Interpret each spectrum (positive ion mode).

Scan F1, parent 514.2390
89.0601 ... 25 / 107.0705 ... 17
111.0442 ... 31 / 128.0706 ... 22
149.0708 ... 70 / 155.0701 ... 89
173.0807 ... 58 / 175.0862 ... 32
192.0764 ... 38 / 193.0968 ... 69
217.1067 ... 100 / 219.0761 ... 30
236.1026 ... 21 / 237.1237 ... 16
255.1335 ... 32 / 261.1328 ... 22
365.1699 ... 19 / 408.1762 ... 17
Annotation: C23H36N3O10+; most likely C23H35N3O10 as [M+H]+. No structure assigned. Observed at 197 s.
Peak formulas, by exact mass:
  m/z 89.0601 C4H9O2+
  m/z 107.0705 C4H11O3+
  m/z 111.0442 C6H7O2+
  m/z 128.0706 C6H10NO2+
  m/z 149.0708 C8H9N2O+
  m/z 173.0807 C8H13O4+
  m/z 175.0862 C10H11N2O+
  m/z 192.0764 C9H10N3O2+
  m/z 193.0968 C10H13N2O2+
  m/z 217.1067 C10H17O5+
  m/z 219.0761 C11H11N2O3+
  m/z 236.1026 C11H14N3O3+
  m/z 237.1237 C12H17N2O3+
  m/z 255.1335 C12H19N2O4+
  m/z 365.1699 C18H25N2O6+
  m/z 408.1762 C19H26N3O7+

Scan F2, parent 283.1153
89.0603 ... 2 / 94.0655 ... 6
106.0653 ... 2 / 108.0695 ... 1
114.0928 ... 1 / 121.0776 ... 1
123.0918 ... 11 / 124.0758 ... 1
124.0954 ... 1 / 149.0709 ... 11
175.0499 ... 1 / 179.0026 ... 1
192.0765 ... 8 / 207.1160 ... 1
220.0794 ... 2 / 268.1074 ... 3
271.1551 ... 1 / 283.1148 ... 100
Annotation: By mass alone: 123.0918 C7H11N2+, 106.0653 C7H8N+, 94.0655 C6H8N+, 89.0603 C4H9O2+. Commonly read as 89.0603 (polyethylene glycol unit), though other structures fit. Candidate ion formulas, none certain: C10H15N6O4+ (67% of fragment height). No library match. Observed at 198 s.

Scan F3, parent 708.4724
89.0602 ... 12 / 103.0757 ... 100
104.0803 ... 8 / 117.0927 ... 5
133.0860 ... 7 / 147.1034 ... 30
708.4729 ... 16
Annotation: Tentative composition C32H70NO15+. Observed at 198 s.
Peak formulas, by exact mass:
  m/z 89.0602 C4H9O2+
  m/z 103.0757 C5H11O2+
  m/z 133.0860 C6H13O3+
  m/z 708.4729 C32H70NO15+ (precursor)
Ranked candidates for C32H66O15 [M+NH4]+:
  COCCOCCOCCOCCOCCOCCOCCOCCOCCOCCOCCOCCOCCOCCOC(C)C (in silico), p=0.05
  COCCOCCOCCOCCOCC(C)(COCCOCCOCCOCCOC)COCCOCCOCCOCCOC, p=0.04
  CCCOCCOCCOCCOCCOCCOCCOCCOCCOCCOCCOCCOCCOCCOCCOC (in silico), p=0.04
  none of these, p=0.87

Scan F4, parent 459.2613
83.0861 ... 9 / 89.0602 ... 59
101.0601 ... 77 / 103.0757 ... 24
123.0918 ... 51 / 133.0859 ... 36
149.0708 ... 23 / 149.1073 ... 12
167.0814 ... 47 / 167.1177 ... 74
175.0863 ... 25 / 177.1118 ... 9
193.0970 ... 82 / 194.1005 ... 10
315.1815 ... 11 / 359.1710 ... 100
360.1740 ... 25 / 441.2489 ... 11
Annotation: By mass alone: 149.1073 C9H13N2+, 123.0918 C7H11N2+, 89.0602 C4H9O2+, 83.0861 C6H11+. Commonly read as 89.0602 (polyethylene glycol unit), though other structures fit. Candidate ion formulas, none certain: C24H35N4O5+ (97% of fragment height). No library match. Observed at 199 s.

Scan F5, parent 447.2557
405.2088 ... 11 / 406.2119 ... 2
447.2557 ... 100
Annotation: C20H40NaO9+; most likely C20H40O9 as [M+Na]+. No structure assigned. Likely class: Organooxygen compounds. This ion alone may not settle the call. Observed at 200 s.
Peak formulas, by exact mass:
  m/z 405.2088 C17H34NaO9+ (C3H6 lost)
  m/z 447.2557 C20H40NaO9+ (precursor)

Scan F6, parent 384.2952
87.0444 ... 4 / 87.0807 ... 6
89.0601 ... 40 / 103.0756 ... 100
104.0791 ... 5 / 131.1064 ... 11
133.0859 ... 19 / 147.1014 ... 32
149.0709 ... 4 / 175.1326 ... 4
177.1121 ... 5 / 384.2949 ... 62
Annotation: C18H42NO7+; most likely C18H38O7 as [M+NH4]+. No structure assigned. Likely class: Organooxygen compounds. Observed at 200 s.
Peak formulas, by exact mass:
  m/z 87.0444 C4H7O2+
  m/z 87.0807 C5H11O+
  m/z 89.0601 C4H9O2+
  m/z 103.0756 C5H11O2+
  m/z 131.1064 C7H15O2+
  m/z 133.0859 C6H13O3+
  m/z 147.1014 C7H15O3+
  m/z 175.1326 C9H19O3+
  m/z 177.1121 C8H17O4+
  m/z 384.2949 C18H42NO7+ (precursor)
Ranked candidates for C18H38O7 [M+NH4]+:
  CCCCCOCCOCCOCCOCCOCCOCCOC, p=0.18
  CCC(C)COCCOCCOCCOCCOCCOCCOC, p=0.14
  CC(C)OCCOCCOCCOCCOCCOCCOC(C)C, p=0.06
  COCCOCCOCCOCCOCCOCCOCCC(C)C, p=0.05
  none of these, p=0.57

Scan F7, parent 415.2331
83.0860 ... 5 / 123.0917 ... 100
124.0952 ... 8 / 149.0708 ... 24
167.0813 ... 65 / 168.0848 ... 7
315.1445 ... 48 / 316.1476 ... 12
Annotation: Tentative composition C22H31N4O4+. Observed at 201 s.
Peak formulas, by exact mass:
  m/z 83.0860 C6H11+
  m/z 123.0917 C7H11N2+
  m/z 149.0708 C8H9N2O+
  m/z 167.0813 C8H11N2O2+
  m/z 315.1445 C16H19N4O3+

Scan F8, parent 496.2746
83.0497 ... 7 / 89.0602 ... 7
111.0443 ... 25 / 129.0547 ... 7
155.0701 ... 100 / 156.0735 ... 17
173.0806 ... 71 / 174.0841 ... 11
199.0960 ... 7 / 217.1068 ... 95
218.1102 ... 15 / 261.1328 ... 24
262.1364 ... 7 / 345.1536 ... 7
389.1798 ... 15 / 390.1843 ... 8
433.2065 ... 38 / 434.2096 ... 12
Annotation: C22H42NO11+; most likely C22H38O11 as [M+NH4]+. No structure assigned. Observed at 201 s.
Peak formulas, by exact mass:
  m/z 83.0497 C5H7O+
  m/z 89.0602 C4H9O2+
  m/z 111.0443 C6H7O2+
  m/z 129.0547 C6H9O3+
  m/z 173.0806 C8H13O4+
  m/z 199.0960 C10H15O4+
  m/z 217.1068 C10H17O5+
  m/z 261.1328 C12H21O6+
  m/z 433.2065 C20H33O10+ (C2H9NO lost)

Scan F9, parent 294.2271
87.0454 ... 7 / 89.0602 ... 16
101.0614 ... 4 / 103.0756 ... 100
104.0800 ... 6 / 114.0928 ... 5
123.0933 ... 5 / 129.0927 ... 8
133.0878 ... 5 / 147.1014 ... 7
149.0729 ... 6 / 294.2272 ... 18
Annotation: Tentative composition C14H32NO5+. Observed at 202 s.
Peak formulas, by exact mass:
  m/z 87.0454 C4H7O2+
  m/z 89.0602 C4H9O2+
  m/z 103.0756 C5H11O2+
  m/z 147.1014 C7H15O3+
  m/z 294.2272 C14H32NO5+ (precursor)

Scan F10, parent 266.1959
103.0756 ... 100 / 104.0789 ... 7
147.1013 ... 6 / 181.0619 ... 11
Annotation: Candidate ion formulas, none certain: C12H28NO5+ (53% of fragment height). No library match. Observed at 202 s.

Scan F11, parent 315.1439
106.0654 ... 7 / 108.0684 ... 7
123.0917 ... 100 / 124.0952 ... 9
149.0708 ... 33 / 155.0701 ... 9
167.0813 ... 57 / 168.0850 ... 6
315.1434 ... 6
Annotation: By mass alone: 123.0917 C7H11N2+, 106.0654 C7H8N+. Candidate ion formulas, none certain: C16H19N4O3+ (87% of fragment height). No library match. Observed at 202 s.

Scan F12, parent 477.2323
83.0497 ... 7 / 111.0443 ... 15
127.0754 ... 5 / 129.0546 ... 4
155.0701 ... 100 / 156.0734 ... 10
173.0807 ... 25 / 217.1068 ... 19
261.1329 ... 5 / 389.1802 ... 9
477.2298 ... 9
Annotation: C22H37O11+; most likely C22H36O11 as [M+H]+. No structure assigned. Observed at 203 s.
Peak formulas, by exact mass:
  m/z 83.0497 C5H7O+
  m/z 111.0443 C6H7O2+
  m/z 127.0754 C7H11O2+
  m/z 129.0546 C6H9O3+
  m/z 173.0807 C8H13O4+
  m/z 217.1068 C10H17O5+
  m/z 261.1329 C12H21O6+
  m/z 389.1802 C18H29O9+ (C4H8O2 lost)
  m/z 477.2298 C22H37O11+ (precursor)
Ranked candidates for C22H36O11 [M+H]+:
  O=C1CCCCC(=O)OCCOCCOC(=O)CCCCC(=O)OCCOCCOCCO1 (in silico), p=0.20
  none of these, p=0.80

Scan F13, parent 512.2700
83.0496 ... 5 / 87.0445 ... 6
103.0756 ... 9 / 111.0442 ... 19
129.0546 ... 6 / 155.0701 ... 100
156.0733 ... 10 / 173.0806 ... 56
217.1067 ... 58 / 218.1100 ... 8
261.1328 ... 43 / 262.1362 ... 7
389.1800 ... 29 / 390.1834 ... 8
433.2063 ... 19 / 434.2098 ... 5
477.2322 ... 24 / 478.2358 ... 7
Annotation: Tentative composition C22H42NO12+. Observed at 203 s.
Peak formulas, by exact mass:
  m/z 83.0496 C5H7O+
  m/z 87.0445 C4H7O2+
  m/z 103.0756 C5H11O2+
  m/z 111.0442 C6H7O2+
  m/z 129.0546 C6H9O3+
  m/z 173.0806 C8H13O4+
  m/z 217.1067 C10H17O5+
  m/z 261.1328 C12H21O6+
  m/z 433.2063 C20H33O10+ (C2H9NO2 lost)
  m/z 477.2322 C22H37O11+ (H2O + NH3 lost)
Ranked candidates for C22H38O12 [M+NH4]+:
  O=C(CCCCC(=O)OCCOC(=O)CCCCC(=O)OCCOCCO)OCCOCCO (in silico), p=0.15
  none of these, p=0.85

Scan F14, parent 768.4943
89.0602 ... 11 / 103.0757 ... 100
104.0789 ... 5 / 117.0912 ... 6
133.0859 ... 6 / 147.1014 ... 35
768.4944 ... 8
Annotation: [M+NH4]+ of C34H70O17; best candidate, uncertain: COCCOCCOCCOCCOCCOCCOCCOCCOCCOCCOCCOCCOCCOCCOCCOCCOC. Observed at 204 s.
Peak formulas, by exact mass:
  m/z 89.0602 C4H9O2+
  m/z 103.0757 C5H11O2+
  m/z 117.0912 C6H13O2+
  m/z 133.0859 C6H13O3+
  m/z 147.1014 C7H15O3+
  m/z 768.4944 C34H74NO17+ (precursor)
Ranked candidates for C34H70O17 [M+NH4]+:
  COCCOCCOCCOCCOCCOCCOCCOCCOCCOCCOCCOCCOCCOCCOCCOCCOC, p=0.64
  none of these, p=0.36

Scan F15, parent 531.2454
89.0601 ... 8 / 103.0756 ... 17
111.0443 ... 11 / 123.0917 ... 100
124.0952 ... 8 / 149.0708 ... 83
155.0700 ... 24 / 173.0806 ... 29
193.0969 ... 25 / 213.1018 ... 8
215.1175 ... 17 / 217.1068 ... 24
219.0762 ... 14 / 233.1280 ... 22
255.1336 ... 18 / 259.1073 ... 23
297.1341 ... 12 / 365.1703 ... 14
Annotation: By mass alone: 123.0917 C7H11N2+, 89.0601 C4H9O2+. Candidate ion formulas, none certain: C26H35N4O8+ (97% of fragment height). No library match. Observed at 205 s.

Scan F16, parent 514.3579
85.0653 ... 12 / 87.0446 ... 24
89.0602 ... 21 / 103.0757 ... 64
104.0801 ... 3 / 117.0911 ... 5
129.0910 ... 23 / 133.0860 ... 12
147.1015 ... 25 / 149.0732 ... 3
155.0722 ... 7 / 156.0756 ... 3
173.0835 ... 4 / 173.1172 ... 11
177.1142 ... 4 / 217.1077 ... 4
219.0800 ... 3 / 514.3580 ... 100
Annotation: By mass alone: 89.0602 C4H9O2+, 87.0446 C4H7O2+. Commonly read as 89.0602 (polyethylene glycol unit), though other structures fit. No formula scored well. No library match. Observed at 205 s.

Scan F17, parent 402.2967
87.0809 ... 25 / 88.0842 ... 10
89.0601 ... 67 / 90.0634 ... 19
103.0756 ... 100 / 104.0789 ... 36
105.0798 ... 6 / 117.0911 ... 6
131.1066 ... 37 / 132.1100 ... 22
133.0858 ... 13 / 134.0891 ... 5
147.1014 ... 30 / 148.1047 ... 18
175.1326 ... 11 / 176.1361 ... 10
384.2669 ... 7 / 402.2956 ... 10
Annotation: C18H42NO8+; most likely C18H38O8 as [M+NH4]+. No structure assigned. Likely class: Organooxygen compounds. The selected precursor is its M+2 isotope peak. Observed at 206 s.

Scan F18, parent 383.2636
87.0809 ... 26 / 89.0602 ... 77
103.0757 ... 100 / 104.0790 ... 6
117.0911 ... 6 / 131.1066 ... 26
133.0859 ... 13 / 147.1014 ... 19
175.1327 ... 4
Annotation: [M+H]+ of C18H38O8; best candidate, uncertain: CCCOCCOCCOCCOCCOCCOCCOCCOC. Observed at 206 s.
Peak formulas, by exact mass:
  m/z 87.0809 C5H11O+
  m/z 89.0602 C4H9O2+
  m/z 103.0757 C5H11O2+
  m/z 117.0911 C6H13O2+
  m/z 131.1066 C7H15O2+
  m/z 133.0859 C6H13O3+
  m/z 147.1014 C7H15O3+
  m/z 175.1327 C9H19O3+
Ranked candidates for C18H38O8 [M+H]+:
  CCCOCCOCCOCCOCCOCCOCCOCCOC, p=0.52
  COCCOCCOCCOCCOCCOCCOCCOC(C)C, p=0.13
  none of these, p=0.35

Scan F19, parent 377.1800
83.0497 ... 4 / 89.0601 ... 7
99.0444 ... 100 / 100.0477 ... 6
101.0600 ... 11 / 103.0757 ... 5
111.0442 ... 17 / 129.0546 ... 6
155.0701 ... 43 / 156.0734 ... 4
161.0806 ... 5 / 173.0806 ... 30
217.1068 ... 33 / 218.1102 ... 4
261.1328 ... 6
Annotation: Candidate ion formulas, none certain: C17H29O9+ (87% of fragment height). The first would be C17H28O9 as [M+H]+. If C17H29O9+: peaks explained: 261.1328 C12H21O6+, 217.1068 C10H17O5+, 173.0806 C8H13O4+, 161.0806 C7H13O4+, 129.0546 C6H9O3+, 111.0442 C6H7O2+, 103.0757 C5H11O2+, 101.0600 C5H9O2+, 99.0444 C5H7O2+, 89.0601 C4H9O2+, 83.0497 C5H7O+. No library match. Observed at 206 s.

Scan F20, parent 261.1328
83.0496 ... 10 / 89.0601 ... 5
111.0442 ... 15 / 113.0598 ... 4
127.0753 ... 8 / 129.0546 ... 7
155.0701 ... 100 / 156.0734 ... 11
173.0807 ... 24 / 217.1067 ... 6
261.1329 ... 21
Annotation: Probably not a sample metabolite as such: magnesium adduct ion, MgC12H19N3O2+. Observed at 207 s.

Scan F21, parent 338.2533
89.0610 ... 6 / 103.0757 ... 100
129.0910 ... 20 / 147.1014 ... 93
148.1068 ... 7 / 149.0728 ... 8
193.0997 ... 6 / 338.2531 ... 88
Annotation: Tentative composition C16H36NO6+. Observed at 208 s.
Peak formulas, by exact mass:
  m/z 89.0610 C4H9O2+
  m/z 103.0757 C5H11O2+
  m/z 129.0910 C7H13O2+
  m/z 147.1014 C7H15O3+
  m/z 338.2531 C16H36NO6+ (precursor)

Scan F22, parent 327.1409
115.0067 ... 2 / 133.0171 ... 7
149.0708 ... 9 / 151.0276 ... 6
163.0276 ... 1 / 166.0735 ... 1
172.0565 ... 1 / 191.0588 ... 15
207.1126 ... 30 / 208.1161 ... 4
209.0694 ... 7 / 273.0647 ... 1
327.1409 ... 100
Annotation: The ion is C14H24NaO7+. This ion alone may not settle the call. Observed at 208 s.

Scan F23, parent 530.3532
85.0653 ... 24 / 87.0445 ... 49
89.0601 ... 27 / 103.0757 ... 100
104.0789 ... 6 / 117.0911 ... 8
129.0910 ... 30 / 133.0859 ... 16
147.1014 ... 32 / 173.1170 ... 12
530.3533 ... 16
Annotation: [M+NH4]+ of C24H48O11; best candidate, uncertain: C=CCOCCOCCOCCOCCOCCOCCOCCOCCOCCOCCOC. Observed at 209 s.
Peak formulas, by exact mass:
  m/z 85.0653 C5H9O+
  m/z 87.0445 C4H7O2+
  m/z 89.0601 C4H9O2+
  m/z 103.0757 C5H11O2+
  m/z 117.0911 C6H13O2+
  m/z 129.0910 C7H13O2+
  m/z 133.0859 C6H13O3+
  m/z 147.1014 C7H15O3+
  m/z 173.1170 C9H17O3+
  m/z 530.3533 C24H52NO11+ (precursor)
Ranked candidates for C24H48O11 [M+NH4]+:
  C=CCOCCOCCOCCOCCOCCOCCOCCOCCOCCOCCOC, p=0.53
  C=COCCCOCCOCCOCCOCCOCCOCCOCCOCCOCCOC, p=0.03
  none of these, p=0.44

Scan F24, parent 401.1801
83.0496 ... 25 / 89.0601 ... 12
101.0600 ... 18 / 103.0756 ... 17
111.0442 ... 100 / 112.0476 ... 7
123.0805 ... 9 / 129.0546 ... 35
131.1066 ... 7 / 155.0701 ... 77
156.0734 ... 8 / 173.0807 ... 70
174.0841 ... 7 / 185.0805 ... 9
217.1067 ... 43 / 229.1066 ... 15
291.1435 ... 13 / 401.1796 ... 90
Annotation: Probably not a sample metabolite as such: magnesium adduct ion, MgC13H33N2O8S+. Observed at 209 s.

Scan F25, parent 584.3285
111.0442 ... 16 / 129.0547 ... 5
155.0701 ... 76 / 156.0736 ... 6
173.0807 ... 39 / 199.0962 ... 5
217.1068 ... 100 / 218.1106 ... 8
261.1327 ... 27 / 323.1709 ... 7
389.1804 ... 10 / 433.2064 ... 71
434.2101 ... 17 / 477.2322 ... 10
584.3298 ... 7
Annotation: C26H50NO13+; most likely C26H46O13 as [M+NH4]+. No structure assigned. Observed at 209 s.
Peak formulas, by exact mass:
  m/z 111.0442 C6H7O2+
  m/z 129.0547 C6H9O3+
  m/z 173.0807 C8H13O4+
  m/z 199.0962 C10H15O4+
  m/z 217.1068 C10H17O5+
  m/z 261.1327 C12H21O6+
  m/z 323.1709 C14H27O8+
  m/z 584.3298 C26H50NO13+ (precursor)
Ranked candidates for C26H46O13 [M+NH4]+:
  CCOCCOCCOC(=O)CCCCC(=O)OCCOCCOC(=O)CCCCC(=O)OCCOCCO (in silico), p=0.12
  none of these, p=0.88

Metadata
Organism: Homo sapiens
Mass spectrometer: Q Exactive
Preparation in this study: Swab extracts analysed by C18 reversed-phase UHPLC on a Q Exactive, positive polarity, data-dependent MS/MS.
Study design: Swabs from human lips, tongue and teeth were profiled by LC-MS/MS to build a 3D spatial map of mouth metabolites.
Material: mouth swab
Method: C18 RP-UHPLC, Q Exactive, positive mode
Dataset: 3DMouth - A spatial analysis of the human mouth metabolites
Keywords: Human, Swab, Mouth, Teeth
